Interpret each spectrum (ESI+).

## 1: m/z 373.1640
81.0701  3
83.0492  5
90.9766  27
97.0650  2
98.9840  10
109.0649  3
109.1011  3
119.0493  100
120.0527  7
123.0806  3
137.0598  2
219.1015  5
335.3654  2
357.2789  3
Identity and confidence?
Tentative composition C21H25O6+. Estimated probability 0.71. Retention time: 4.6 min.

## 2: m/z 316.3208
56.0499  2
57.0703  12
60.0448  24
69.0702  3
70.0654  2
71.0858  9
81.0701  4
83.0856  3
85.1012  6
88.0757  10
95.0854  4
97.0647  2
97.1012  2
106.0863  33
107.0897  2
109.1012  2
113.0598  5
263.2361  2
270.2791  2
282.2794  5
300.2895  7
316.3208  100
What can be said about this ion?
Tentative composition C19H42NO2+. This scan alone may not settle the call. Estimated probability 0.80. Retention time: 4.7 min.
Possible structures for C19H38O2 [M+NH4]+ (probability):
  FA 19:0, CCCCCCCCCCCCCCCCCCC(=O)O 30%
  Methyl stearate, CCCCCCCCCCCCCCCCCC(=O)OC 4%
  other 66%

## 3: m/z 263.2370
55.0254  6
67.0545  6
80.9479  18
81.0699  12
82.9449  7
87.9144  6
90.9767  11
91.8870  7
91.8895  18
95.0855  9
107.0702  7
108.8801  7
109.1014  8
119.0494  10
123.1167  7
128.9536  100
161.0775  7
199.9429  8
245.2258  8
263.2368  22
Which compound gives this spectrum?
Assigned ions: 109.1014 C8H13+, 95.0855 C7H11+, 81.0699 C6H9+. Tentative composition C18H31O+. Much of the strong signal is not assigned to this ion. Retention time: 5.3 min.

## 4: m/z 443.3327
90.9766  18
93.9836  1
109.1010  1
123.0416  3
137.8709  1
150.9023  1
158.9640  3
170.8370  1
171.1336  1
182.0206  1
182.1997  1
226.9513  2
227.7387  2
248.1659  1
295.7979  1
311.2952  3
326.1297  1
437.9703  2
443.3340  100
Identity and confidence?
Tentative composition C23H48NaO6+. Another ion of the same compound would help confirm this. Retention time: 6.0 min.

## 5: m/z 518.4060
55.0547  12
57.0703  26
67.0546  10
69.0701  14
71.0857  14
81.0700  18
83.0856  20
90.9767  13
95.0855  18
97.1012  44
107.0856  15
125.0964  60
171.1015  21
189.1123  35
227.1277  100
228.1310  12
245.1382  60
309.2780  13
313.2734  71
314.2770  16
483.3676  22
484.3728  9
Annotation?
Tentative composition C28H56NO7+. Retention time: 7.0 min.

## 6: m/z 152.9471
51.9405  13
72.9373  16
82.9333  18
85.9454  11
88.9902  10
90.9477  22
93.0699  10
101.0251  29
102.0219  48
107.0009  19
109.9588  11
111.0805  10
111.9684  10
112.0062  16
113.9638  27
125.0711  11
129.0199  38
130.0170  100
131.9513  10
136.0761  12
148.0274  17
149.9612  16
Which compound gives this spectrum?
No formula scored well. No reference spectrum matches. Retention time: 9.1 min.

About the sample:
Organism or sample type: Homo sapiens
Acquired on: Q Exactive
Material: stool
Method: positive mode, Q Exactive
Clinical group: schizophrenia
Dataset: Schizophrenia and aging study
